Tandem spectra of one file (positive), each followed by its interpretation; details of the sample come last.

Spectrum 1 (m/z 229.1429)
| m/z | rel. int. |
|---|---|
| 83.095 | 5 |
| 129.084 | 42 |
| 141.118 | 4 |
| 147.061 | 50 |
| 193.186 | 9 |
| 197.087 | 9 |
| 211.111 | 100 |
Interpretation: Tentative composition C12H21O4+. This scan alone may not settle the call. Much of the strong signal is not assigned to this ion. Eluted at 621 s.

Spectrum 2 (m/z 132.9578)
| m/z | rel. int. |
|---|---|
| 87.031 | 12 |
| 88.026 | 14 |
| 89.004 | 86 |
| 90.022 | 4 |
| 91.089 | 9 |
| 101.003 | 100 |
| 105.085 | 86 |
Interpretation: Reads as inorganic or metal-containing ion. This scan alone may not settle the call. (p = 0.56). Eluted at 621 s.

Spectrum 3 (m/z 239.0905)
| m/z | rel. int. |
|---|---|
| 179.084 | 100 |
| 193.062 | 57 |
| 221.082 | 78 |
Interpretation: Tentative composition C12H15O5+. This scan alone may not settle the call. Much of the strong signal is not assigned to this ion. Eluted at 622 s.

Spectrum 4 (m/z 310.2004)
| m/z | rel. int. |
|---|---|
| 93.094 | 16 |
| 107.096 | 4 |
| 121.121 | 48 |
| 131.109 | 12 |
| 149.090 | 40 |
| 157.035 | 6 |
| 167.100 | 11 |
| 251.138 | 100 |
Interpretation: Tentative composition C15H29NNaO4+. This ion alone may not settle the call. Much of the strong signal is not assigned to this ion. Eluted at 622 s.

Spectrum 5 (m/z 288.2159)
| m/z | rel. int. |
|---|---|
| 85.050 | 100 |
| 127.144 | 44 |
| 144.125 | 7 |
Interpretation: Tentative composition C15H30NO4+. This scan alone may not settle the call. Eluted at 622 s.

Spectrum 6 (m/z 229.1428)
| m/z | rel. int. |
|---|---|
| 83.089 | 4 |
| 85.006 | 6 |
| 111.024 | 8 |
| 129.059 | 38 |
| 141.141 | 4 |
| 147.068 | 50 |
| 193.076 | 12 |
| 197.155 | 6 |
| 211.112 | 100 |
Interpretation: Tentative composition C12H21O4+. This scan alone may not settle the call. Much of the strong signal is not assigned to this ion. Eluted at 622 s.

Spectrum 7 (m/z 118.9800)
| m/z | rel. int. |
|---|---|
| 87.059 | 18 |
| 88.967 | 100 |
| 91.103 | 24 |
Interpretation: Reads as inorganic or metal-containing ion. This scan alone may not settle the call. (p = 0.78). Eluted at 622 s.

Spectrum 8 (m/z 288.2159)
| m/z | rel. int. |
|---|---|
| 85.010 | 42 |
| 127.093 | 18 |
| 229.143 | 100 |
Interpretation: Tentative composition C15H30NO4+. (p = 0.64). Eluted at 623 s.
Assigned peaks: 229.143 C12H21O4+ loss of C3H9N

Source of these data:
Sample origin: Homo sapiens
Mass spectrometer: LTQ Orbitrap Velos (Thermo Scientific)
Study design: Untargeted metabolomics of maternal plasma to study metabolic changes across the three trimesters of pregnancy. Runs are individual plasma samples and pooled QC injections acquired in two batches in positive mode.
Material: maternal plasma
Project: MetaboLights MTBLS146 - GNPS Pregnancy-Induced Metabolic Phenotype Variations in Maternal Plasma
